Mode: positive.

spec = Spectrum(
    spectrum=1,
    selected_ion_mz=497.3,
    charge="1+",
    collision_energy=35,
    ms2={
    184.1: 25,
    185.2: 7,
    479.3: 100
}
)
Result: Ion formula probably C24H51NO7P+. What was isolated is the M+1 isotope of that ion. (p = 0.82). tR 43.1 min.

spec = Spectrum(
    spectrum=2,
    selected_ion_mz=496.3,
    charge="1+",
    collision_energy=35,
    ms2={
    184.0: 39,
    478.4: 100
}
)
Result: The ion is C24H51NO7P+. A better scan would help confirm this. tR 43.1 min.

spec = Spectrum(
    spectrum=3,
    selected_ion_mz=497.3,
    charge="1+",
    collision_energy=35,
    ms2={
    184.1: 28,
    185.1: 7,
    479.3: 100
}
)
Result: Ion formula probably C24H51NO7P+. What was isolated is the M+1 isotope of that ion. (p = 0.72). tR 43.1 min.

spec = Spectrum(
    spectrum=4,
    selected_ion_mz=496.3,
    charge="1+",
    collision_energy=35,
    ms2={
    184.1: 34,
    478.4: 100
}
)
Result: Ion formula probably C24H51NO7P+. A better scan would help confirm this. tR 43.2 min.

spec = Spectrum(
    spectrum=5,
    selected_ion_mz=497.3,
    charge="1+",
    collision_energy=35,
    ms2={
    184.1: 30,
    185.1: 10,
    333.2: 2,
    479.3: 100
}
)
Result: Ion formula probably C24H51NO7P+. What was isolated is the M+1 isotope of that ion. tR 43.2 min.

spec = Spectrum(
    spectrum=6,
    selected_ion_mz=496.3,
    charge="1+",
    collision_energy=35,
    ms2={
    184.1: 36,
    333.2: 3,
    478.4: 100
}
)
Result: The ion is C24H51NO7P+. A better scan would help confirm this. tR 43.2 min.

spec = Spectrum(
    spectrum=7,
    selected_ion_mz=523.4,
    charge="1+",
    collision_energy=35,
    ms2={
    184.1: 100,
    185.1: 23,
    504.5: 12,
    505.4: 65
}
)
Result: Ion formula probably C26H53NO7P+. What was isolated is the M+1 isotope of that ion. tR 43.2 min.

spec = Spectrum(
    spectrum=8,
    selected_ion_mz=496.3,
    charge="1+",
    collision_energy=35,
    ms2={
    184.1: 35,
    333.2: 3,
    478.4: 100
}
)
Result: The ion is C24H51NO7P+. A better scan would help confirm this. tR 43.2 min.

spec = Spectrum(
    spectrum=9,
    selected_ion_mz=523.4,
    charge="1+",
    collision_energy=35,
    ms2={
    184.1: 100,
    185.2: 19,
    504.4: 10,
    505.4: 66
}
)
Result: Ion formula probably C26H53NO7P+. What was isolated is the M+1 isotope of that ion. (p = 0.67). tR 43.2 min.

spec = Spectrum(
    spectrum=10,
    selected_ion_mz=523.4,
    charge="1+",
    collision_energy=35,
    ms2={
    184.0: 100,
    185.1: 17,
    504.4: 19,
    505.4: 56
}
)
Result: Ion formula probably C26H53NO7P+. What was isolated is the M+1 isotope of that ion. tR 43.2 min.

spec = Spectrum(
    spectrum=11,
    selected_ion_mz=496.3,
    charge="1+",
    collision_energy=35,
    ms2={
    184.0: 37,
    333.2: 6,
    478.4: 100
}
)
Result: The ion is C24H51NO7P+. A better scan would help confirm this. tR 43.2 min.

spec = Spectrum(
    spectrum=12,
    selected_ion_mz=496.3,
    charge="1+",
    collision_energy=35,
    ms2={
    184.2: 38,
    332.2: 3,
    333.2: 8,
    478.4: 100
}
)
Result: The ion is C24H51NO7P+. A better scan would help confirm this. tR 43.3 min.

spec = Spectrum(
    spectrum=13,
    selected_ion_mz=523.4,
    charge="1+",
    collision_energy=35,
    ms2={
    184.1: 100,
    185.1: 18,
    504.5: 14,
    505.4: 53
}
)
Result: Ion formula probably C26H53NO7P+. What was isolated is the M+1 isotope of that ion. (p = 0.67). tR 43.3 min.

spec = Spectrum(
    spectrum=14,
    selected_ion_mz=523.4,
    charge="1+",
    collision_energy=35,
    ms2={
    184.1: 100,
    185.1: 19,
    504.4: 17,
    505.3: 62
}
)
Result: Ion formula probably C26H53NO7P+. What was isolated is the M+1 isotope of that ion. (p = 0.67). tR 43.3 min.

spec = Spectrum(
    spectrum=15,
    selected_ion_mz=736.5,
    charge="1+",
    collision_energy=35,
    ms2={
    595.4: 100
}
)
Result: Ion formula probably C41H71NO8P+. A better scan would help confirm this. tR 44.1 min.

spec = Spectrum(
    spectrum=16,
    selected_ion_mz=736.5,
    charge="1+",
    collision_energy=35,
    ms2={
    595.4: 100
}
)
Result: Ion formula probably C41H71NO8P+. A better scan would help confirm this. (p = 0.69). tR 44.1 min.

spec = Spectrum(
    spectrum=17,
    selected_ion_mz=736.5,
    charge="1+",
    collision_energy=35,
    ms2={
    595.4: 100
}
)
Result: Ion formula probably C41H71NO8P+. A better scan would help confirm this. (p = 0.69). tR 44.2 min.

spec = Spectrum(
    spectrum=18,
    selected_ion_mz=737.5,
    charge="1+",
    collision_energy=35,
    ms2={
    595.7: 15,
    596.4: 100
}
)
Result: Ion formula probably C41H71NO8P+. What was isolated is the M+1 isotope of that ion. tR 44.3 min.

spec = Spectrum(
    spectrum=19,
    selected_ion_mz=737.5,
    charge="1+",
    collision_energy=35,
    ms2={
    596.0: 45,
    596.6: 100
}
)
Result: Ion formula probably C41H71NO8P+. What was isolated is the M+1 isotope of that ion. tR 44.4 min.

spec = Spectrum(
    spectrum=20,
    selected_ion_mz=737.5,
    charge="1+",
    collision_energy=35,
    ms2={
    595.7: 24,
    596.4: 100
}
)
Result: Ion formula probably C41H71NO8P+. What was isolated is the M+1 isotope of that ion. (p = 0.55). tR 44.4 min.

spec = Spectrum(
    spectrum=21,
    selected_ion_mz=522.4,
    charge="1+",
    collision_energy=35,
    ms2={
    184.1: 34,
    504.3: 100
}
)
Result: Ion formula probably C26H53NO7P+. (p = 0.64). tR 44.9 min.

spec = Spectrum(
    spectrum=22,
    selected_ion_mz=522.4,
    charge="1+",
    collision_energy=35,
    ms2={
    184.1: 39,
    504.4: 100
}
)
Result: Ion formula probably C26H53NO7P+. tR 44.9 min.

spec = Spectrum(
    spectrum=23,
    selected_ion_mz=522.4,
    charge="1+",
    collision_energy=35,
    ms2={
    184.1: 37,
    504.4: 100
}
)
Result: The ion is C26H53NO7P+. A better scan would help confirm this. tR 45.0 min.

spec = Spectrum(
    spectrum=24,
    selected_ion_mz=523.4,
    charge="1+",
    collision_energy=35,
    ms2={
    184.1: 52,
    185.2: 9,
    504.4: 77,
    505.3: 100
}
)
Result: Ion formula probably C26H53NO7P+. What was isolated is the M+1 isotope of that ion. tR 45.0 min.

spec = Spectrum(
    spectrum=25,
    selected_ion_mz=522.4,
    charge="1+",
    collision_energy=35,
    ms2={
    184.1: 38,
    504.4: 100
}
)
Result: The ion is C26H53NO7P+. A better scan would help confirm this. tR 45.1 min.

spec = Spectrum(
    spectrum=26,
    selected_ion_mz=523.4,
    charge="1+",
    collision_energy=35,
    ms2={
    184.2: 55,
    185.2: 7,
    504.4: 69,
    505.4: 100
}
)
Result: Ion formula probably C26H53NO7P+. What was isolated is the M+1 isotope of that ion. tR 45.1 min.

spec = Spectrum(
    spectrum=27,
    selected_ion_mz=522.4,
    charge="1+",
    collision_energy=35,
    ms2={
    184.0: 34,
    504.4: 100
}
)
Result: The ion is C26H53NO7P+. A better scan would help confirm this. tR 45.1 min.

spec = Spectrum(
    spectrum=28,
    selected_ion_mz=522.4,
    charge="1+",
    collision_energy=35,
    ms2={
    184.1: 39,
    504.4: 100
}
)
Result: The ion is C26H53NO7P+. A better scan would help confirm this. tR 45.1 min.

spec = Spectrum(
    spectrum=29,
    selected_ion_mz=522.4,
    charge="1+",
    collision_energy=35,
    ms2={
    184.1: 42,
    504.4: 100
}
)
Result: The ion is C26H53NO7P+. A better scan would help confirm this. tR 45.2 min.

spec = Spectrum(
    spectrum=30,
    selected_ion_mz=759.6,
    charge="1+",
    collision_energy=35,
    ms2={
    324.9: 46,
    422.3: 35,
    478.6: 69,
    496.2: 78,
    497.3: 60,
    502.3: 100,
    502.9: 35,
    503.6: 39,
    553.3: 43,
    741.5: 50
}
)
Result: Ion formula probably C42H81NO8P+. What was isolated is the M+1 isotope of that ion. tR 45.5 min.

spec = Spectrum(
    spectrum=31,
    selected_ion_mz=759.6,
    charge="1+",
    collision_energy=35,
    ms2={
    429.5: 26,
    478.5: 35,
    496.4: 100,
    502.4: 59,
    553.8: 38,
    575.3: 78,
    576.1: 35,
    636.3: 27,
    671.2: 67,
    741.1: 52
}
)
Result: Ion formula probably C42H81NO8P+. What was isolated is the M+1 isotope of that ion. tR 45.6 min.

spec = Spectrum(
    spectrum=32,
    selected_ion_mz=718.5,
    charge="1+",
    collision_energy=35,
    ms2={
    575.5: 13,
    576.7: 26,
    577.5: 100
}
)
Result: Ion formula probably C39H77NO8P+. A better scan would help confirm this. (p = 0.84). tR 46.4 min.

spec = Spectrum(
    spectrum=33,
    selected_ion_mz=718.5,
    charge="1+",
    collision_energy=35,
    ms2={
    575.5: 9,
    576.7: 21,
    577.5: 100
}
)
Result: Ion formula probably C39H77NO8P+. A better scan would help confirm this. (p = 0.84). tR 46.4 min.

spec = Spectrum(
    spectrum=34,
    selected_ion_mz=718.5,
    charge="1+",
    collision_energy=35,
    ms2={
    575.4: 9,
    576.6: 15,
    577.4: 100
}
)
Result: Ion formula probably C39H77NO8P+. A better scan would help confirm this. tR 46.6 min.

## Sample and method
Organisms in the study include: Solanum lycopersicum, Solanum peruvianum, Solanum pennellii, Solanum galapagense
Instrument: LTQ-FT (Thermo Fisher Scientific)
This injection: organism: Solanum pimpinellifolium; cultivar: LA1589; tissue: fruit
Study: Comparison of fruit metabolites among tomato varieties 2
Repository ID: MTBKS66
